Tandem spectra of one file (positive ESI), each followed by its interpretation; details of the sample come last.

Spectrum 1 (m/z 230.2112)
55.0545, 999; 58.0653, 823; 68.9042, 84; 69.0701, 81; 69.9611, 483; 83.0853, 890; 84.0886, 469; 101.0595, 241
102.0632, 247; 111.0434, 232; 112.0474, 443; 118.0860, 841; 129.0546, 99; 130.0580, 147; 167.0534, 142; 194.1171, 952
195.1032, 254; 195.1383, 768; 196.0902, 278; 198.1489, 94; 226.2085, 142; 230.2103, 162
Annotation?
The ion is C13H28NO2+.

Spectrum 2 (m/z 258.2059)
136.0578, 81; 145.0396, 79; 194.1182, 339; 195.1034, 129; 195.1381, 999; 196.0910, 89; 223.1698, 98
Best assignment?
Best ion formula, uncertain: C14H28NO3+.
Annotated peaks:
195.1381 C12H19O2+ (loss of C2H9NO)
223.1698 C14H23O2+ (loss of H2O + NH3)

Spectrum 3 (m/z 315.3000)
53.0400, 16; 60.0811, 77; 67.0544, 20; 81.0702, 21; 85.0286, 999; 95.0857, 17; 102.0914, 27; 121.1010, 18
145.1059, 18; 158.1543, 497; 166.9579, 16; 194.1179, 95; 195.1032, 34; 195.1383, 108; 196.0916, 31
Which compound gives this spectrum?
Candidate ion formulas, none certain: C18H39N2O2+ (score 0.74, explains 66%). If right, neutral C18H38N2O2, [M+H]+. Under C18H39N2O2+: fragments: 158.1543 C9H20NO+, 85.0286 C4H5O2+, 60.0811 C3H10N+. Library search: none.

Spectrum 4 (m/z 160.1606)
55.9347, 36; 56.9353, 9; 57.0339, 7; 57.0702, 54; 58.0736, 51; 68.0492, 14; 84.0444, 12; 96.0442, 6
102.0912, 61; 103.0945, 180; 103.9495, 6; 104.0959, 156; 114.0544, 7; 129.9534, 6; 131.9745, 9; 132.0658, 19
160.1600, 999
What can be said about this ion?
Formula: undetermined. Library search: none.

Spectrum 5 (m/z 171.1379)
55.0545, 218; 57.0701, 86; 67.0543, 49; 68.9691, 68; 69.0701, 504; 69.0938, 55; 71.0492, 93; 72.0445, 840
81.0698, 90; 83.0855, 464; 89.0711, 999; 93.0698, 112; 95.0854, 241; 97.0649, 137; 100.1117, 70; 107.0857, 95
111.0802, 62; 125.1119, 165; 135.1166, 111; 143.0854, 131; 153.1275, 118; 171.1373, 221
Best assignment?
C10H19O2+; most likely C10H18O2 as [M+H]+. No structure assigned.

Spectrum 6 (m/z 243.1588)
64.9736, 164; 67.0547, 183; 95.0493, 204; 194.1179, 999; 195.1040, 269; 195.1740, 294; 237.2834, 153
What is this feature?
Low-mass fragments fit 95.0493 C6H7O+, 67.0547 C5H7+. Formula: undetermined. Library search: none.

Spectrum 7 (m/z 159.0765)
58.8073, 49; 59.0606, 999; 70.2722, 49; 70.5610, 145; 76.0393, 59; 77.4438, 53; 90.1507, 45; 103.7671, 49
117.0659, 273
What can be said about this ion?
C6H11N2O3+; most likely C6H10N2O3 as [M+H]+. No structure assigned.
Annotated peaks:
59.0606 C2H7N2+ (loss of C4H4O3)
76.0393 C2H6NO2+ (loss of C4H5NO)
117.0659 C4H9N2O2+ (loss of C2H2O)

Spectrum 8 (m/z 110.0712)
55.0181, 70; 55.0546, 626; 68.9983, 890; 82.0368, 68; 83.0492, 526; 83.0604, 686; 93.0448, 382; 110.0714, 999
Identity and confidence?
C5H8N3+; most likely C5H7N3 as [M+H]+. No structure assigned.
Annotated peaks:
55.0546 C4H7+ (loss of CHN3)
83.0604 C4H7N2+ (loss of HCN)
93.0448 C5H5N2+ (loss of NH3)
110.0714 precursor

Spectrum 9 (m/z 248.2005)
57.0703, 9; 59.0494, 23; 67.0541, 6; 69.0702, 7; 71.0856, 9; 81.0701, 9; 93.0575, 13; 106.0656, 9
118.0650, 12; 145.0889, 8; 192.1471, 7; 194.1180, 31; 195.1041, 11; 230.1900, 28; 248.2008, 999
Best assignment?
C16H26NO+; most likely C16H25NO as [M+H]+. No structure assigned.
Annotated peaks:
57.0703 C4H9+ (loss of C12H17NO)
59.0494 C3H7O+ (loss of C13H19N)
67.0541 C5H7+ (loss of C11H19NO)
69.0702 C5H9+ (loss of C11H17NO)
71.0856 C5H11+ (loss of C11H15NO)
81.0701 C6H9+ (loss of C10H17NO)
93.0575 C6H7N+•
106.0656 C7H8N+ (loss of C9H18O)
118.0650 C8H8N+ (loss of C8H18O)
145.0889 C10H11N+•
230.1900 C16H24N+ (loss of H2O)
248.2008 precursor
Ranked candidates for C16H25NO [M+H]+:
1-pyridin-3-ylundecan-3-one, CCCCCCCCC(=O)CCc1cccnc1: 0.21
1-anilinodecan-2-one, CCCCCCCCC(=O)CNc1ccccc1: 0.04
something else: 0.75

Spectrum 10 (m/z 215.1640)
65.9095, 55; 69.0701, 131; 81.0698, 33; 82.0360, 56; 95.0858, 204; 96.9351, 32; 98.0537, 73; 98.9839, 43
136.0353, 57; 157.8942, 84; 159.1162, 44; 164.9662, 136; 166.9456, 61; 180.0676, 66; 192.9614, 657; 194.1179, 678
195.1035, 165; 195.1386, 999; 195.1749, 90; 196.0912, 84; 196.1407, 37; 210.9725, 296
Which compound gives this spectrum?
C12H23O3+; most likely C12H22O3 as [M+H]+. No structure assigned.

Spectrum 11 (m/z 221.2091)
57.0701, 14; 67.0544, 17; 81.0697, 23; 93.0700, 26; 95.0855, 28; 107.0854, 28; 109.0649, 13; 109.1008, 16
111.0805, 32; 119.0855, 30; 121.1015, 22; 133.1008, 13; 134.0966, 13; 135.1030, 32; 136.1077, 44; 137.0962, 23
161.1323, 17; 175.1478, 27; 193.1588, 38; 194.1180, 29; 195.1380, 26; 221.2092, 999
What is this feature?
Formula: undetermined. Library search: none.

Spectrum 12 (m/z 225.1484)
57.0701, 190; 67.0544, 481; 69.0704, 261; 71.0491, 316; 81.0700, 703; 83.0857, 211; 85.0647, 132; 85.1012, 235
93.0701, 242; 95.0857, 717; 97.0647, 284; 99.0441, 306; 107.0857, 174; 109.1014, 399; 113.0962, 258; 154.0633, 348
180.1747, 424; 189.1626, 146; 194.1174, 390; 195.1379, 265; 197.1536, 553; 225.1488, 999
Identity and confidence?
C13H21O3+; most likely C13H20O3 as [M+H]+. No structure assigned.
Annotated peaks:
57.0701 C4H9+ (loss of C9H12O3)
67.0544 C5H7+ (loss of C8H14O3)
69.0704 C5H9+ (loss of C8H12O3)
71.0491 C4H7O+ (loss of C9H14O2)
81.0700 C6H9+ (loss of C7H12O3)
83.0857 C6H11+ (loss of C7H10O3)
85.0647 C5H9O+ (loss of C8H12O2)
85.1012 C6H13+ (loss of C7H8O3)
93.0701 C7H9+ (loss of C6H12O3)
95.0857 C7H11+ (loss of C6H10O3)
97.0647 C6H9O+ (loss of C7H12O2)
99.0441 C5H7O2+ (loss of C8H14O)
107.0857 C8H11+ (loss of C5H10O3)
109.1014 C8H13+ (loss of C5H8O3)
113.0962 C7H13O+ (loss of C6H8O2)
154.0633 C8H10O3+•
195.1379 C12H19O2+ (loss of CH2O)
197.1536 C12H21O2+ (loss of CO)
225.1488 precursor
Ranked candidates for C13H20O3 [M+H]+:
Furfuryl octanoate, CCCCCCCC(=O)OCc1ccco1: 0.19
something else: 0.81

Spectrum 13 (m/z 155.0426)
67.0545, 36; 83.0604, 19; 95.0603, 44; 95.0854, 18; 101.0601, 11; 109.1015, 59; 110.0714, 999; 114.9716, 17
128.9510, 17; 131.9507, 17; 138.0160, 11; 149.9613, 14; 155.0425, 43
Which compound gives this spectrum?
The ion is C4H8N2NaO3+. Some main peaks are unassigned, so the spectrum may be mixed.

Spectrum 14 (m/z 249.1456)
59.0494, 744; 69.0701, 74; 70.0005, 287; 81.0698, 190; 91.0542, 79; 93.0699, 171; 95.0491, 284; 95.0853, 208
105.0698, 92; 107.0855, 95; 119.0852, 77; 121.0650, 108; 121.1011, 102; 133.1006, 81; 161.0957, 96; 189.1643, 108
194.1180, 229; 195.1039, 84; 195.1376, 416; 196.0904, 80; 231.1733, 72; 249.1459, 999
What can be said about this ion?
Low-mass fragments fit 121.1011 C9H13+, 107.0855 C8H11+, 95.0853 C7H11+, 95.0491 C6H7O+, 93.0699 C7H9+, 81.0698 C6H9+, 69.0701 C5H9+, 59.0494 C3H7O+. Formula: undetermined. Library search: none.

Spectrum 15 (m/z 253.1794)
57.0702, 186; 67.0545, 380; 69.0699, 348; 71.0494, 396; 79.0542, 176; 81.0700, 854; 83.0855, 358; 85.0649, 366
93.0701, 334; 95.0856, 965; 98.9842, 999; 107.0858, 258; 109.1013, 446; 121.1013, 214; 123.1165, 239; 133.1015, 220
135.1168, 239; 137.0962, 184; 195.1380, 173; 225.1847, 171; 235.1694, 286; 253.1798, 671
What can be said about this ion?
The ion is C15H25O3+.
Annotated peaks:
57.0702 C4H9+ (loss of C11H16O3)
67.0545 C5H7+ (loss of C10H18O3)
69.0699 C5H9+ (loss of C10H16O3)
71.0494 C4H7O+ (loss of C11H18O2)
79.0542 C6H7+ (loss of C9H18O3)
81.0700 C6H9+ (loss of C9H16O3)
83.0855 C6H11+ (loss of C9H14O3)
85.0649 C5H9O+ (loss of C10H16O2)
93.0701 C7H9+ (loss of C8H16O3)
95.0856 C7H11+ (loss of C8H14O3)
107.0858 C8H11+ (loss of C7H14O3)
109.1013 C8H13+ (loss of C7H12O3)
121.1013 C9H13+ (loss of C6H12O3)
123.1165 C9H15+ (loss of C6H10O3)
133.1015 C10H13+ (loss of C5H12O3)
135.1168 C10H15+ (loss of C5H10O3)
137.0962 C9H13O+ (loss of C6H12O2)
195.1380 C12H19O2+ (loss of C3H6O)
225.1847 C14H25O2+ (loss of CO)
235.1694 C15H23O2+ (loss of H2O)
253.1798 precursor
